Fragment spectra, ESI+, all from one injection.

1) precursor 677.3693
451.2007:100[C21H31N4O5S+] 155.0819:44[C7H11N2O2+] 302.1512:43 452.2050:33 297.1263:24 201.1232:23[C9H17N2O3+] 120.0805:23 86.0981:20 229.1189:19 159.0899:16
Call: Likely formula C33H52N6O7S ([M+H]+, ion C33H53N6O7S+). tR 4.0 min.

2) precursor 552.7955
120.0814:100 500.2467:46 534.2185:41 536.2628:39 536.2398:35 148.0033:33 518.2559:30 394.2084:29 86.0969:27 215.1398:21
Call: Small ions: 86.0969 C5H12N+. Possible markers: 86.0969 (leucine or isoleucine immonium). No formula scored well. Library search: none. tR 4.1 min.

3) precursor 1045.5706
478.2619:100[C26H40NO5S+] 496.2726:45[C26H42NO6S+] 514.2833:32[C26H44NO7S+] 479.2646:30 497.2756:14 532.2934:11 480.2639:10 515.2854:9 460.2503:7 533.2980:4
Call: Best ion formula, uncertain: C52H89N2O15S2+. This ion alone may not settle the call. tR 4.1 min.

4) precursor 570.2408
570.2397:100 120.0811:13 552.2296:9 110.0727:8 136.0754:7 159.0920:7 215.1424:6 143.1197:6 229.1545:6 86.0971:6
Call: Mass differences fit H2O to 552.2296. Small ions: 159.0920 C10H11N2+, 86.0971 C5H12N+. Possible markers: 159.0920 (tryptophan immonium), 86.0971 (leucine or isoleucine immonium). No formula scored well. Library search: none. tR 4.1 min.

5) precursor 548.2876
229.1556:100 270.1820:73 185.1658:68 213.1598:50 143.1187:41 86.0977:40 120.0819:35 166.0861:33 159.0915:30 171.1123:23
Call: Small ions: 159.0915 C10H11N2+. Possible markers: 159.0915 (tryptophan immonium). No formula scored well. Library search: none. tR 4.1 min.

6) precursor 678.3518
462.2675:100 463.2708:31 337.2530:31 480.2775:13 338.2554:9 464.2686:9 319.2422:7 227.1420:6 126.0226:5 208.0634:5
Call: Likely formula C32H55NO12S ([M+H]+, ion C32H56NO12S+). tR 4.1 min.

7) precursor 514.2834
126.0220:100[C2H8NO3S+] 335.2372:50[C24H31O+] 353.2475:50[C24H33O2+] 460.2519:25[C26H38NO4S+ (3 H2O lost)] 371.2589:22[C24H35O3+] 478.2625:20[C26H40NO5S+ (2 H2O lost)] 496.2726:19[C26H42NO6S+ (H2O lost)] 336.2409:14 208.0637:14[C7H14NO4S+] 317.2265:13[C24H29+]
Call: [M+H]+ of C26H43NO7S; best candidate, uncertain: 7-oxo-taurodeoxycholate, CC(CCC(=O)NCCS(=O)(=O)O)C1CCC2C3C(=O)CC4CC(O)CCC4(C)C3CC(O)C12C. Likely class: Steroids and steroid derivatives. tR 4.2 min.
Possible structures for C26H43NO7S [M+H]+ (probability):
- 7-oxo-taurodeoxycholate, CC(CCC(=O)NCCS(=O)(=O)O)C1CCC2C3C(=O)CC4CC(O)CCC4(C)C3CC(O)C12C 66%
- something else 34%

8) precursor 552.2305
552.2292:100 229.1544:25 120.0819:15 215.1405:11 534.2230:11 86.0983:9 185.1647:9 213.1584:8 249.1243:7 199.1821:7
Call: Best ion formula, uncertain: C24H34N5O10+. The call may need more than this one scan. tR 4.2 min.

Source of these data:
Species: Mus musculus
Acquired on: impact
Preparation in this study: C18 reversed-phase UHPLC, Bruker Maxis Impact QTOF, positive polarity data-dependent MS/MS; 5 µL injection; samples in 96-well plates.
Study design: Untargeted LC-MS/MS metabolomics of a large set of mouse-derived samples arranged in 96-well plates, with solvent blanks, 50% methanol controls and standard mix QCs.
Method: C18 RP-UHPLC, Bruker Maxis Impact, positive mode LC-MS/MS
